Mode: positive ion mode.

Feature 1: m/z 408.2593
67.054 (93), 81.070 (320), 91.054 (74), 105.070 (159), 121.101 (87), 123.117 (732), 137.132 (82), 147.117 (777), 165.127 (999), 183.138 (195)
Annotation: Best ion formula, uncertain: C19H38NO8+. Elutes at 294 s.
Peak assignments: 67.054 C5H7+; 81.070 C6H9+; 91.054 C7H7+; 105.070 C8H9+; 121.101 C9H13+; 123.117 C9H15+; 137.132 C10H17+; 147.117 C11H15+; 165.127 C11H17O+; 183.138 C11H19O2+

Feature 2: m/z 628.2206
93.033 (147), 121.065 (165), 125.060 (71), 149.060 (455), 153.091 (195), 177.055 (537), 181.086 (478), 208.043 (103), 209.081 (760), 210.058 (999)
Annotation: By mass alone: 153.091 C9H13O2+, 125.060 C7H9O2+, 121.065 C8H9O+, 93.033 C6H5O+. Ranked ion formulas (unconfirmed): C32H38NO10S+ (score 0.26, explains 96%). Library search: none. Elutes at 292 s.

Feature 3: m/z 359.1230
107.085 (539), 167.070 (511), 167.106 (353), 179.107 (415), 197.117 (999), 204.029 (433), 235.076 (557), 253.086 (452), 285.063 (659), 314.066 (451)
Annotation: Ranked ion formulas (unconfirmed): C18H19N2O6+ (score 0.80, explains 100%). The first would be C18H18N2O6 as [M+H]+. If C18H19N2O6+: peaks explained: 314.066 C16H12NO6+, 253.086 C16H13O3+, 235.076 C16H11O2+, 204.029 C10H6NO4+, 179.107 C11H15O2+, 167.106 C10H15O2+, 167.070 C9H11O3+, 107.085 C8H11+. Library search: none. Elutes at 268 s.

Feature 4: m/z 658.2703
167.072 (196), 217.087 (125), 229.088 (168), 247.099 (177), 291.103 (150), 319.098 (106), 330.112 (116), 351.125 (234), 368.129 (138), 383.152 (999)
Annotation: Ion formula C30H44NO15+; adduct and structure open. Elutes at 285 s.

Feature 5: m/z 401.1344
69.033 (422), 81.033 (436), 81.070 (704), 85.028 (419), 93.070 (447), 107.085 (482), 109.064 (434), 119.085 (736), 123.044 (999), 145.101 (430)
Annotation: Ranked ion formulas (unconfirmed): C20H21N2O7+ (score 0.79, explains 100%). The first would be C20H20N2O7 as [M+H]+. If C20H21N2O7+: assigned ions: 145.101 C11H13+, 123.044 C7H7O2+, 119.085 C9H11+, 109.064 C7H9O+, 107.085 C8H11+, 93.070 C7H9+, 85.028 C4H5O2+, 81.070 C6H9+, 81.033 C5H5O+, 69.033 C4H5O+. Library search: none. Elutes at 298 s.

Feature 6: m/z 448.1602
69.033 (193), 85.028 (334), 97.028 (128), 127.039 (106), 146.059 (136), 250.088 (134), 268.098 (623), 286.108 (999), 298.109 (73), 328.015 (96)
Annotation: Best ion formula, uncertain: C22H26NO9+. Elutes at 276 s.
Peak assignments: 69.033 C4H5O+; 85.028 C4H5O2+; 97.028 C5H5O2+; 127.039 C6H7O3+; 146.059 C9H8NO+; 286.108 C16H16NO4+ (C6H10O5 lost)

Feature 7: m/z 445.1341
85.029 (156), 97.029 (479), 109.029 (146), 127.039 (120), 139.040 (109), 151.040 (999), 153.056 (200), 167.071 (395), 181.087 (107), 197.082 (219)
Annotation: By mass alone: 109.029 C6H5O2+, 97.029 C5H5O2+, 85.029 C4H5O2+. No confident formula. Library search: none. Elutes at 261 s.

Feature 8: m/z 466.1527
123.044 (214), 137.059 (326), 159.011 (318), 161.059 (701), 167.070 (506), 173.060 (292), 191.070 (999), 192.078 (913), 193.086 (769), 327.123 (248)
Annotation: By mass alone: 123.044 C7H7O2+. Ranked ion formulas (unconfirmed): C22H28NO8S+ (score 0.40, explains 95%). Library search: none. Elutes at 258 s.

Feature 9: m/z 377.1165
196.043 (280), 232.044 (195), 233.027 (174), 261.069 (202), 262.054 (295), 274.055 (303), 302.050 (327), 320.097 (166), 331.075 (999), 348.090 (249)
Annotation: No confident formula. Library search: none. Elutes at 286 s.

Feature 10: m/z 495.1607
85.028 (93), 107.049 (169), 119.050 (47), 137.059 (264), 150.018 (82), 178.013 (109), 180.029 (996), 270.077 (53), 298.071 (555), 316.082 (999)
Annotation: Ranked ion formulas (unconfirmed): C22H27N2O11+ (score 0.72, explains 96%). If C22H27N2O11+: peaks explained: 316.082 C16H14NO6+, 298.071 C16H12NO5+, 180.029 C8H6NO4+, 150.018 C7H4NO3+, 137.059 C8H9O2+, 119.050 C8H7O+, 107.049 C7H7O+, 85.028 C4H5O2+. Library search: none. Elutes at 261 s.

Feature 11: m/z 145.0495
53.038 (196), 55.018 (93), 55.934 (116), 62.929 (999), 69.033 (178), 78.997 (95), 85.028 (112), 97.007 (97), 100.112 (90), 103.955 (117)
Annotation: Ion formula C6H9O4+; adduct and structure open. Much of the strong signal is not assigned to this ion. Elutes at 297 s.

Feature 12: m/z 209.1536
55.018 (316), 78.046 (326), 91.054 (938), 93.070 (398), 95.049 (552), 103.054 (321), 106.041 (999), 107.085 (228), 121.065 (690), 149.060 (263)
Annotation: C13H21O2+; most likely C13H20O2 as [M+H]+. No structure assigned. Elutes at 264 s.
Candidates for C13H20O2 [M+H]+, with the chance of each: CC(=O)C=CC12OC1(C)CCCC2(C)C, p=0.07; hydroxy-beta-ionone, CC(=O)C=CC1=C(C)CC(O)CC1(C)C, p=0.06; something else, p=0.87
Peak assignments: 55.018 C3H3O+ (C10H18O lost); 78.046 C6H6+•; 91.054 C7H7+ (C6H14O2 lost); 93.070 C7H9+ (C6H12O2 lost); 95.049 C6H7O+ (C7H14O lost); 103.054 C8H7+ (C5H14O2 lost); 106.041 C7H6O+•; 107.085 C8H11+ (C5H10O2 lost); 121.065 C8H9O+ (C5H12O lost)

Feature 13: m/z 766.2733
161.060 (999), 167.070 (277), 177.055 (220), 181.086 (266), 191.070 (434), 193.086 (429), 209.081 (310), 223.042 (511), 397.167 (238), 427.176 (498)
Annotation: No confident formula. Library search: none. Elutes at 296 s.

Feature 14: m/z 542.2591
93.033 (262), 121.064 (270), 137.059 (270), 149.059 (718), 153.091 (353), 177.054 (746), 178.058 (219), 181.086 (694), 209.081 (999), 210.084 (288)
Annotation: Best ion formula, uncertain: C26H40NO11+. Elutes at 266 s.
Peak assignments: 93.033 C6H5O+; 121.064 C8H9O+; 137.059 C8H9O2+; 149.059 C9H9O2+; 153.091 C9H13O2+; 177.054 C10H9O3+; 181.086 C10H13O3+; 209.081 C11H13O4+

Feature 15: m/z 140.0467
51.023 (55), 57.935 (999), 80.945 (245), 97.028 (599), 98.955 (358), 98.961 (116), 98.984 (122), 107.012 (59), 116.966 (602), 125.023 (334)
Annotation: By mass alone: 125.023 C6H5O3+, 97.028 C5H5O2+, 51.023 C4H3+. No confident formula. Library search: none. Elutes at 269 s.

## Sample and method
Organism: Piper
Mass spectrometer: Orbitrap ID-X
Preparation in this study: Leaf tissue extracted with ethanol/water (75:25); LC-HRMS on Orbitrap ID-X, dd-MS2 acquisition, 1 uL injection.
Study design: Twenty-seven Piper species were profiled by untargeted LC-HRMS to survey their chemistry, especially alkaloids. Leaf extracts were analysed in data-dependent acquisition mode. Each run is a different species.
Material: leaf
Extract: ethanol/water 75:25
Method: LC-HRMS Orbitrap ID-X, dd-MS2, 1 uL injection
Dataset: Piper Plants LC-HRMS Screening
